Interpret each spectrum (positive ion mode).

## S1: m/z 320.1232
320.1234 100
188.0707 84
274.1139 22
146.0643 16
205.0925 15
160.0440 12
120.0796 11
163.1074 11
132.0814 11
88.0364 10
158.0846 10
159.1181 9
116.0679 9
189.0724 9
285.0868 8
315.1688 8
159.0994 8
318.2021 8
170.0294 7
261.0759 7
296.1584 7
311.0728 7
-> [M+H]+ of C15H17N3O5; a weak lead is NC(=O)CC(NC(Cc1c[nH]c2ccccc12)C(=O)O)C(=O)O or something close to it. Elutes at 2.0 min.

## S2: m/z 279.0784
148.0755 100 C9H10NO+ (loss of C4H5NO2S)
279.0775 72 C13H15N2O3S+ precursor
120.0805 55 C8H10N+ (loss of C5H5NO3S)
190.0321 54 C10H8NOS+ (loss of C3H7NO2)
132.0104 54 C4H6NO2S+ (loss of C9H9NO)
166.0876 28
235.1058 24 C12H15N2O3+ (loss of CS)
146.0270 17 C5H8NO2S+ (loss of C8H7NO)
174.0762 15
192.0490 12
146.0602 12 C9H8NO+ (loss of C4H7NO2S)
149.0779 11
134.0602 8 C8H8NO+ (loss of C5H7NO2S)
86.0073 7
173.0297 6
160.0735 6
149.0274 6
130.0635 4 C9H8N+ (loss of C4H7NO3S)
189.0253 4
260.1325 4
175.0849 4
185.0719 4
-> [M+H]+ of C13H14N2O3S; best candidate, uncertain: O=C(O)C1CSC(Cc2c[nH]c3ccc(O)cc23)N1. Likely class: Carboxylic acids and derivatives. (p = 0.63). Elutes at 1.9 min.
Possible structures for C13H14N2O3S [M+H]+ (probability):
- O=C(O)C1CSC(Cc2c[nH]c3ccc(O)cc23)N1 0.63
- other 0.37

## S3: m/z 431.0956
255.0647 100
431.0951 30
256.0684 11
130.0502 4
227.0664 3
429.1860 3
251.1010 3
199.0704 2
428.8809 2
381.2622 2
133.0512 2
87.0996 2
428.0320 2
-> Precursor loses C6H8O6 to 255.0647. Formula candidates: C15H20N4O9P+ (67% of fragment height). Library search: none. Elutes at 2.2 min.

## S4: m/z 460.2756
460.2746 100 C20H38N5O7+ precursor
214.1553 93
242.1486 60 C11H20N3O3+
196.1429 48 C10H18N3O+
86.0970 31 C5H12N+
458.2314 29
457.9881 29
443.2792 28
201.1209 27
215.1508 25
219.1280 25
458.1111 23
355.2402 22 C15H35N2O7+ (loss of C5H3N3)
243.0923 21
224.1392 19 C11H18N3O2+
442.2595 18
136.0766 16
457.6634 16
101.0723 15
116.0685 15
287.0850 15
388.8080 15
-> Likely formula C20H37N5O7 ([M+H]+, ion C20H38N5O7+). A better scan would help confirm this. (p = 0.92). Elutes at 2.0 min.

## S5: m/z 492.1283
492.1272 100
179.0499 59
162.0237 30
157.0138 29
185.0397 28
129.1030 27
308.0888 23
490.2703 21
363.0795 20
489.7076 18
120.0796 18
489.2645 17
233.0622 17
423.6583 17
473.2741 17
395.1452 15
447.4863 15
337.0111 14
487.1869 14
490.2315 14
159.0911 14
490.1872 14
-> Formula: undetermined. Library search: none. Elutes at 2.0 min.

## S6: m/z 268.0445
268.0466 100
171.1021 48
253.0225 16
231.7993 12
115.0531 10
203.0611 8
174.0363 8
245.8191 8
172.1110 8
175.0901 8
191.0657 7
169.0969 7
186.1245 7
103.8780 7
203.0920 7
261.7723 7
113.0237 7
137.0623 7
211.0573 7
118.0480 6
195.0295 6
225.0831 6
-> Fragments with one fitting formula: 113.0237 C5H5O3+. Formula: undetermined. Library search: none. Elutes at 2.0 min.

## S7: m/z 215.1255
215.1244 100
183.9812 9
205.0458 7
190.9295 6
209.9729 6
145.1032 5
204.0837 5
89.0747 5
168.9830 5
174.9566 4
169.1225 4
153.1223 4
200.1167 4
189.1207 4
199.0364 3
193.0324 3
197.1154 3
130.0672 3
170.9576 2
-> Precursor loses H2O to 197.1154. Formula: undetermined. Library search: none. Elutes at 2.1 min.

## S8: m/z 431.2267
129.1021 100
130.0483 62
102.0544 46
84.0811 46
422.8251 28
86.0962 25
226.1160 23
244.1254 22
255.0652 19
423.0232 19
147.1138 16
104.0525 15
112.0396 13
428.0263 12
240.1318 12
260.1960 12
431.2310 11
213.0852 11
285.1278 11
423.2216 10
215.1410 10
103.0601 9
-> Fragments with one fitting formula: 112.0396 C5H6NO2+, 102.0544 C4H8NO2+, 86.0962 C5H12N+, 84.0811 C5H10N+. Formula: undetermined. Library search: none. Elutes at 2.2 min.

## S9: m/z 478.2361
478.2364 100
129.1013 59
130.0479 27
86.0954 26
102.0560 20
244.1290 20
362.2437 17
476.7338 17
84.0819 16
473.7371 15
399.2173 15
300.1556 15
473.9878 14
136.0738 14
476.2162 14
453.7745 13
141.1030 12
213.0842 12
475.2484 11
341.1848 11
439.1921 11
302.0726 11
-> Fragments with one fitting formula: 86.0954 C5H12N+. Formula: undetermined. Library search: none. Elutes at 2.1 min.

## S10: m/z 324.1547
166.0847 100 C9H12NO2+ (loss of C6H10N2O3)
159.0746 49 C6H11N2O3+ (loss of C9H11NO2)
324.1574 41 C15H22N3O5+ precursor
253.1179 37 C12H17N2O4+ (loss of C3H5NO)
120.0805 30 C8H10N+
131.0806 15 C5H11N2O2+ (loss of C10H11NO3)
161.0948 13 C11H13O+ (loss of C4H9N3O4)
306.1464 10
149.0577 6
166.0531 6
160.0765 6
83.0603 5 C4H7N2+
144.0769 5 C5H10N3O2+ (loss of C10H12O3)
322.1415 5
207.1125 5 C11H15N2O2+ (loss of C4H7NO3)
114.0549 4 C5H8NO2+
170.9608 4
178.0917 4
307.1717 4
191.1147 4
251.9669 3
102.0746 3
-> Likely Ala-Ser-Phe, CC(N)C(=O)NC(CO)C(=O)NC(Cc1ccccc1)C(=O)O or a close isomer (C15H21N3O5, [M+H]+). (p = 0.70). Elutes at 1.9 min.
Possible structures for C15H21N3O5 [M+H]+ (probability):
- Ala-Ser-Phe, CC(N)C(=O)NC(CO)C(=O)NC(Cc1ccccc1)C(=O)O 0.70
- other 0.30

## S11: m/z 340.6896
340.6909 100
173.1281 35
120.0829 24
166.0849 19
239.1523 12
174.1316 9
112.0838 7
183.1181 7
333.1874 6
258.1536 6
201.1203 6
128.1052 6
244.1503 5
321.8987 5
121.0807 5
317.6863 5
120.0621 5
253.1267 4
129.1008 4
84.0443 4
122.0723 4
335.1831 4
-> Fragments with one fitting formula: 84.0443 C4H6NO+. Formula: undetermined. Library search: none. Elutes at 2.0 min.

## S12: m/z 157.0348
79.0214 100 C2H7OS+ (loss of C2H6OS)
80.0236 10
116.0055 9
98.0680 8
134.9980 8
99.0421 8
78.9988 7
81.0184 7
115.9604 6
106.9921 6
129.0458 6
140.1120 6
126.0228 5
108.9583 5
124.9954 4
84.9600 4
111.9841 3
-> Tentative composition C4H13O2S2+. This spectrum alone may not be enough to confirm it. (p = 0.83). Elutes at 2.1 min.

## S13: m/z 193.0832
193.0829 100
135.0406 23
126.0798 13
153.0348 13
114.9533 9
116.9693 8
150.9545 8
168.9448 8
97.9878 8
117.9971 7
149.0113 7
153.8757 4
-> Tentative composition C9H14NaO3+. Another ion of the same compound would help confirm this. Elutes at 2.2 min.

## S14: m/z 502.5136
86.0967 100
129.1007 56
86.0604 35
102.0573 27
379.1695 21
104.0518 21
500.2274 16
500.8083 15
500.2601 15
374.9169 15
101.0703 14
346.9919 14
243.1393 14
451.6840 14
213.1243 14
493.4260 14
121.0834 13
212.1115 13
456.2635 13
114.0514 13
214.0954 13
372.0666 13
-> Fragments with one fitting formula: 101.0703 C4H9N2O+, 86.0967 C5H12N+, 86.0604 C4H8NO+. Formula: undetermined. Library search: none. Elutes at 2.2 min.

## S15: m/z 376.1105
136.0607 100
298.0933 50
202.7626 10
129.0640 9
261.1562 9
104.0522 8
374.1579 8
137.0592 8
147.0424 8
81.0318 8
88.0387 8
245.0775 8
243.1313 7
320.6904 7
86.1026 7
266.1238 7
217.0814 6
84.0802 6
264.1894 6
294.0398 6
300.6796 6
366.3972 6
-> Fragments with one fitting formula: 88.0387 C3H6NO2+, 84.0802 C5H10N+. Formula: undetermined. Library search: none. Elutes at 1.9 min.

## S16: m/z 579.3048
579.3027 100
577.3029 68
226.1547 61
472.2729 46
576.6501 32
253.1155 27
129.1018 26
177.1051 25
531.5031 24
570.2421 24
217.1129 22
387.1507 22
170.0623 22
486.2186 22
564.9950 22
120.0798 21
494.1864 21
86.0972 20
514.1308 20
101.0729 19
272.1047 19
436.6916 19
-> Fragments with one fitting formula: 120.0798 C8H10N+, 86.0972 C5H12N+. Formula: undetermined. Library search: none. Elutes at 2.2 min.

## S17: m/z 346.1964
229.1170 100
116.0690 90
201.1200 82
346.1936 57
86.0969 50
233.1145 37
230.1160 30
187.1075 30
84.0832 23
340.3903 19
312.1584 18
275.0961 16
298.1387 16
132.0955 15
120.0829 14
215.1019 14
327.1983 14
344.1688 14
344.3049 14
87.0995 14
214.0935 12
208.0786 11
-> Fragments with one fitting formula: 116.0690 C5H10NO2+, 86.0969 C5H12N+. Formula: undetermined. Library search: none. Elutes at 2.0 min.

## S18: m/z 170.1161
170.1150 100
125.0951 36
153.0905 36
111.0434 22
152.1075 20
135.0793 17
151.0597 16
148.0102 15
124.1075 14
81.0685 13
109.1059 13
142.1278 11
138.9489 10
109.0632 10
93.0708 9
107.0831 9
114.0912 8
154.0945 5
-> Precursor loses H2O + NH3 to 135.0793, CH3NO to 125.0951, C3H9N to 111.0434. Formula candidates: C9H16NO2+ (54% of fragment height). Assuming C9H16NO2+: fragment formulas: 153.0905 C9H13O2+, 152.1075 C9H14NO+, 135.0793 C9H11O+, 125.0951 C8H13O+, 114.0912 C6H12NO+, 111.0434 C6H7O2+, 109.0632 C7H9O+, 81.0685 C6H9+. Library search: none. Elutes at 2.1 min.

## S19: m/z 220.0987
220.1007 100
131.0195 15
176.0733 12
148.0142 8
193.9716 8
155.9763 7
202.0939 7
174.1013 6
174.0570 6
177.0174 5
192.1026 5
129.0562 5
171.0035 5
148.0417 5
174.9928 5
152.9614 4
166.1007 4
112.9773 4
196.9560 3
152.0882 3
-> Precursor loses CO to 192.1026, C2H6O to 174.0570. Formula: undetermined. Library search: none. Elutes at 2.0 min.

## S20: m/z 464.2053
308.0891 100 C10H18N3O6S+ (loss of C9H16O2)
179.0482 43
84.0812 24 C5H10N+
139.1096 24
422.6678 24
162.0188 20
284.1666 18 C15H26NO2S+ (loss of C4H8N2O6)
114.0659 18 C4H8N3O+
355.1317 17 C16H23N2O5S+ (loss of C3H11NO3)
233.0555 17 C11H9N2O4+
310.0985 16
177.0585 15 C7H13O3S+
230.1304 14 C10H20N3OS+
292.1693 14
86.0963 12 C5H12N+
145.0243 12 C4H5N2O4+
149.0538 12
461.7744 12
464.2021 11 C19H34N3O8S+ precursor
248.0814 10 C15H10N3O+
372.0178 10
437.7371 10
-> [M+H]+ of C19H33N3O8S; a weak lead is 4-hydroxynonenal glutathione, CCCCCC(O)C(CC=O)SCC(NC(=O)CCC(N)C(=O)O)C(=O)NCC(=O)O or something close to it. (p = 0.52). Elutes at 2.2 min.
Possible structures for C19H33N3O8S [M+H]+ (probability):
- GSHNA, CCCCCC1OC(O)CC1SCC(NC(=O)CCC(N)C(=O)O)C(=O)NCC(=O)O 0.30
- 4-hydroxynonenal glutathione, CCCCCC(O)C(CC=O)SCC(NC(=O)CCC(N)C(=O)O)C(=O)NCC(=O)O 0.10
- other 0.60

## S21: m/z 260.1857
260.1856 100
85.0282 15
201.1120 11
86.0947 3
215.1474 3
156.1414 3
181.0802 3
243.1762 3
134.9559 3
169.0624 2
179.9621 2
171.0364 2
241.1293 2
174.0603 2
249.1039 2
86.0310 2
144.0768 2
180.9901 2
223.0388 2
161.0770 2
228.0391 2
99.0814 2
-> Ion formula C13H26NO4+; adduct and structure open. Elutes at 2.2 min.

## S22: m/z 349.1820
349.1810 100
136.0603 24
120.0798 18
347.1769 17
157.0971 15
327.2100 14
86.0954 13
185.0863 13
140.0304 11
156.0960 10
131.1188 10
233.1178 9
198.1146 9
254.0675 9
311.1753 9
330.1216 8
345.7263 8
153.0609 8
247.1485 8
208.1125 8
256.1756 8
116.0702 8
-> Fragments with one fitting formula: 120.0798 C8H10N+, 116.0702 C5H10NO2+, 86.0954 C5H12N+. Formula: undetermined. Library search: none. Elutes at 2.0 min.

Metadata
Organism: Mus musculus
Instrument: Bruker impact HD (Q-TOF)
Study design: Maternal and fetal metabolites of pregnant mice at embryonic day 16.5 were profiled by LC-MS.
Time: embryonic day 16.5
Dataset: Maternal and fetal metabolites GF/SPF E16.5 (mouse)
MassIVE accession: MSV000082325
